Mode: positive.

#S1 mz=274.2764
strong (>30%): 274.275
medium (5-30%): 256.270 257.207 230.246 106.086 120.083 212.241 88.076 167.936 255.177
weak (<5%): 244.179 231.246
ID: No formula scored well. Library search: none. Elutes at 4.1 min.

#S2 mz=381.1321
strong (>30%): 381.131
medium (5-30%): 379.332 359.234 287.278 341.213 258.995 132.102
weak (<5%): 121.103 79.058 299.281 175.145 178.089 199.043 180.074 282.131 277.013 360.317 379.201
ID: By mass alone: 121.103 C9H13+. No formula scored well. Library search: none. Elutes at 4.1 min.

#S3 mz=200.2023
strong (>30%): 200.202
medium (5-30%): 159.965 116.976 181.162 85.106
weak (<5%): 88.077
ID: Ion formula probably C12H26NO+. A better scan would help confirm this. Elutes at 4.3 min.

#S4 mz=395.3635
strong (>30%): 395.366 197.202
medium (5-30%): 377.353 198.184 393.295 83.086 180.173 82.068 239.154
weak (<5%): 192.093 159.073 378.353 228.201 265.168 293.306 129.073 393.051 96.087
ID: Ion formula probably C24H47N2O2+. Confidence 0.70. Elutes at 4.3 min.
Annotated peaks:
m/z 395.366 precursor
m/z 197.202 C12H25N2+
m/z 83.086 C6H11+

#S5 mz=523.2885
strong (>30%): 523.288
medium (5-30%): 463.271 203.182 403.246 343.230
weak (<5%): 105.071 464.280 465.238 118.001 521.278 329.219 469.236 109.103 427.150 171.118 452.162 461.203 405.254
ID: Ion formula probably C26H44NaO9+. A better scan would help confirm this. Elutes at 4.5 min.

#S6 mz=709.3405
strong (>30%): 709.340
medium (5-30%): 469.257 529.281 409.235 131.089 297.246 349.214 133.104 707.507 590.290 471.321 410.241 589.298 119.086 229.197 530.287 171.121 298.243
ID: Losses from the precursor: C6H12O6 to 529.281. By mass alone: 119.086 C9H11+. No formula scored well. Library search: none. Elutes at 4.5 min.

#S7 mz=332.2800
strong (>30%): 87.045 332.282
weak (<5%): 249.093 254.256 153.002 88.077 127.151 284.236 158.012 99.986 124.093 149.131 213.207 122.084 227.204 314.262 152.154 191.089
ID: Ion formula probably C18H38NO4+. Confidence 0.60. Elutes at 4.5 min.
Annotated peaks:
m/z 332.282 precursor
m/z 88.077 C4H10NO+
m/z 87.045 C4H7O2+

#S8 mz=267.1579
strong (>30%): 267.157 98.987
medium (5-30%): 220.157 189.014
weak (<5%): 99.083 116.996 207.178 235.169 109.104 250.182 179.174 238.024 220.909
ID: Ion formula probably C13H24NaO4+. A better scan would help confirm this. Elutes at 4.6 min.

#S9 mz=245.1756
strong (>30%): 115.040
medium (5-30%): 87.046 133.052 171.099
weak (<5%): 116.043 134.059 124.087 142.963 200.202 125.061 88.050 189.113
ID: C13H25O4+; most likely C13H24O4 as [M+H]+. No structure assigned. Class: Fatty Acyls. Confidence 0.78. Elutes at 4.6 min.
Annotated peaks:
m/z 133.052 C5H9O4+
m/z 115.040 C5H7O3+

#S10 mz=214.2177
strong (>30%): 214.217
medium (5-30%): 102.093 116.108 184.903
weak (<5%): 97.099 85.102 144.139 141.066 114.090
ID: Ion formula probably C13H28NO+. Confidence 0.68. Elutes at 4.6 min.
Annotated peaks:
m/z 214.217 precursor
m/z 144.139 C8H18NO+ loss of C5H10
m/z 116.108 C6H14NO+ loss of C7H14
m/z 102.093 C5H12NO+
m/z 85.102 C6H13+
Structure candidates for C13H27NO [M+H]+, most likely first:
N-octylpentanamide, CCCCCCCCNC(=O)CCCC 0.20
N-methyldodecanamide, CCCCCCCCCCCC(=O)NC 0.03
other 0.77

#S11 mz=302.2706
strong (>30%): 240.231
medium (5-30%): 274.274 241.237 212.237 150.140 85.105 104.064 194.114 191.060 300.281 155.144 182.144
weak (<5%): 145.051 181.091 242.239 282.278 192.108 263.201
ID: Ion formula probably C17H36NO3+. A better scan would help confirm this. Elutes at 4.6 min.

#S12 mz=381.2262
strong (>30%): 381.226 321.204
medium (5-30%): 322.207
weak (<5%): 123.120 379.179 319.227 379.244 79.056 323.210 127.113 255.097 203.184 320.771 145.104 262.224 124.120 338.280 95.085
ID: Ion formula C19H34NaO6+; adduct and structure open. A better scan would help confirm this. Elutes at 4.7 min.

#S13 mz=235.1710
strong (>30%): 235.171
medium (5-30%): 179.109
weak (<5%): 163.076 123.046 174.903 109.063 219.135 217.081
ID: Ion formula C15H23O2+; adduct and structure open. A better scan would help confirm this. Elutes at 4.7 min.

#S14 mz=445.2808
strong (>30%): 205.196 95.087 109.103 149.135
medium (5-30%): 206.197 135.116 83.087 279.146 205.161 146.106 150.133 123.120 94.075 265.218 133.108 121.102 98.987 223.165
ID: Ion formula probably C23H41O8+. Elutes at 4.7 min.

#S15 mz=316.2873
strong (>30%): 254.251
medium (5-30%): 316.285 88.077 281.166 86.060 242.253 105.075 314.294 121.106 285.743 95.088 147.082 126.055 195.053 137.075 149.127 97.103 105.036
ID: By mass alone: 97.103 C7H13+, 88.077 C4H10NO+. No formula scored well. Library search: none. Elutes at 4.8 min.

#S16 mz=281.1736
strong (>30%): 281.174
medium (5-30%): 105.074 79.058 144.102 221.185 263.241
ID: Ion formula C14H26NaO4+; adduct and structure open. This ion alone may not settle the call. Elutes at 4.8 min.

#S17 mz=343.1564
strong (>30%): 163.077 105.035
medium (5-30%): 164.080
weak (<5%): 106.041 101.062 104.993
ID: Tentatively Di(propylene glycol) dibenzoate, CC(COCC(C)OC(=O)c1ccccc1)OC(=O)c1ccccc1 (C20H22O5, [M+H]+). A better scan would help confirm this. Confidence 0.58. Elutes at 4.9 min.
Annotated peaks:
m/z 163.077 C10H11O2+
m/z 105.035 C7H5O+
Structure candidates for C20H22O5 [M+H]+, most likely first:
Di(propylene glycol) dibenzoate, CC(COCC(C)OC(=O)c1ccccc1)OC(=O)c1ccccc1 0.58
2-(2-benzoyloxypropoxy)propyl benzoate, CC(COC(=O)c1ccccc1)OCC(C)OC(=O)c1ccccc1 0.07
3-(3-benzoyloxypropoxy)propyl benzoate, O=C(OCCCOCCCOC(=O)c1ccccc1)c1ccccc1 0.06
2-(1-benzoyloxypropan-2-yloxy)propyl benzoate, CC(COC(=O)c1ccccc1)OC(C)COC(=O)c1ccccc1 0.06
other 0.23

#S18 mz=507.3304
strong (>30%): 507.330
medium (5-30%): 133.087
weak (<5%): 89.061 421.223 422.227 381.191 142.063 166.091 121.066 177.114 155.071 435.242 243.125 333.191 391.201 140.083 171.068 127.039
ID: By mass alone: 89.061 C4H9O2+. No formula scored well. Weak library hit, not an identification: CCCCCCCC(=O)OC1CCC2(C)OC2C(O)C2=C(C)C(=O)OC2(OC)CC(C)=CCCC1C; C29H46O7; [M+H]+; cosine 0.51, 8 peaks. Elutes at 5.0 min.

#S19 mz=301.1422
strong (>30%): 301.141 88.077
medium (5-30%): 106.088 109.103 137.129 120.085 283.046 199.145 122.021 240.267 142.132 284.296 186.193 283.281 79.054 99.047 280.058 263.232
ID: Ion formula probably C16H22NaO4+. A better scan would help confirm this. Elutes at 5.0 min.

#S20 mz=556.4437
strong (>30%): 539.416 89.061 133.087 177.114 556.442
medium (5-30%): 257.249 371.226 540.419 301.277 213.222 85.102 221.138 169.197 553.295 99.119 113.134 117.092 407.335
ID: Tentatively Octaethylene glycol monododecyl ether, CCCCCCCCCCCCOCCOCCOCCOCCOCCOCCOCCOCCO or a related isomer (C28H58O9, [M+NH4]+). Confidence 0.62. Elutes at 5.2 min.
Annotated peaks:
m/z 556.442 precursor
m/z 539.416 C28H59O9+ loss of NH3
m/z 301.277 C18H37O3+
m/z 257.249 C16H33O2+
m/z 213.222 C14H29O+
m/z 177.114 C8H17O4+
m/z 169.197 C12H25+
m/z 133.087 C6H13O3+
m/z 117.092 C6H13O2+
m/z 113.134 C8H17+
m/z 99.119 C7H15+
m/z 89.061 C4H9O2+
m/z 85.102 C6H13+
Structure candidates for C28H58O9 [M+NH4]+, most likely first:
Octaethylene glycol monododecyl ether, CCCCCCCCCCCCOCCOCCOCCOCCOCCOCCOCCOCCO 0.62
other 0.38

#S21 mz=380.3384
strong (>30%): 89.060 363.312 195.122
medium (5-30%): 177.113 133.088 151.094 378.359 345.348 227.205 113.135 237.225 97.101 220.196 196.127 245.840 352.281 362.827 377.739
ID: Tentatively 3,6,9,12-Tetraoxatetracosan-1-ol, CCCCCCCCCCCCOCCOCCOCCOCCO or a related isomer (C20H42O5, [M+NH4]+). Confidence 0.60. Elutes at 5.3 min.
Annotated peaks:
m/z 363.312 C20H43O5+ loss of NH3
m/z 97.101 C7H13+
Structure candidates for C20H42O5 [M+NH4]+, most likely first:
3,6,9,12-Tetraoxatetracosan-1-ol, CCCCCCCCCCCCOCCOCCOCCOCCO 0.60
other 0.40

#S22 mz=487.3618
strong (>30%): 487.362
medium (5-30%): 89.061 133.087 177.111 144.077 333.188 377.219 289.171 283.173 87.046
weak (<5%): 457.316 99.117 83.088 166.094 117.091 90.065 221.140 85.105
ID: Ion formula probably C25H52NaO7+. This ion alone may not settle the call. Elutes at 5.3 min.

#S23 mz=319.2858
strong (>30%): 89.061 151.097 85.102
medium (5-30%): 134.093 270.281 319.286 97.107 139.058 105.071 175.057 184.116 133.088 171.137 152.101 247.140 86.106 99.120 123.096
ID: C18H39O4+; most likely C18H38O4 as [M+H]+. No structure assigned. Class: Organooxygen compounds. Confidence 0.80. Elutes at 5.3 min.
Annotated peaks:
m/z 319.286 precursor
m/z 151.097 C6H15O4+
m/z 105.071 C8H9+
m/z 85.102 C6H13+
Structure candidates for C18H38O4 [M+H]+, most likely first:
Triethylene Glycol Monododecyl Ether, CCCCCCCCCCCCOCCOCCOCCO 0.27
other 0.73

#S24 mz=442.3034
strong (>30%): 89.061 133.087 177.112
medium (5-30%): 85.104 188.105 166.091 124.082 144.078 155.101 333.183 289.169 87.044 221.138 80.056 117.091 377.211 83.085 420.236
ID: By mass alone: 89.061 C4H9O2+, 87.044 C4H7O2+, 83.085 C6H11+. No formula scored well. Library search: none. Elutes at 5.4 min.

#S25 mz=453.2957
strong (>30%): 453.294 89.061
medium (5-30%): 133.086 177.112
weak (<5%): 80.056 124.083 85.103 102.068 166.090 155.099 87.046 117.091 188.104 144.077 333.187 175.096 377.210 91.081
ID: By mass alone: 89.061 C4H9O2+, 87.046 C4H7O2+. No formula scored well. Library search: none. Elutes at 5.4 min.

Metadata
Sample origin: Homo sapiens
MS platform: maXis
Material: feces (swab extract)
Extract: 90% ethanol
Method: RP C18 LC-MS/MS positive, maXis qTOF
Project: AMG 500 antibiotics 09222016
